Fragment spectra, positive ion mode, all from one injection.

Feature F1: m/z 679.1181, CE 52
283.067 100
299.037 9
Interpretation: Candidate ion formulas, none certain: C21H32N2O21P+, score 0.13. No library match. It comes off at 1.2 min.

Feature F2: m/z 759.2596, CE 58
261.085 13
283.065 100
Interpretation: No confident formula. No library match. It comes off at 1.2 min.

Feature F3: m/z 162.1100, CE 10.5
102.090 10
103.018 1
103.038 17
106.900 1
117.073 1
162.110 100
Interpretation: Neutral losses: C3H9N to 103.038, C2H4O2 to 102.090. By mass alone: 103.038 C4H7O3+. No confident formula. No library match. It comes off at 1.3 min.

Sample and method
Organism: Homo sapiens
Acquired on: Agilent 6550 QTOF
Method: RPLC positive mode
Material: follicular fluid
Sample metadata: fertility status: Control; sample source: Follicular fluid
Title: Dysregulated Follicular Fluid Metabolism in Women with Unexplained Infertility
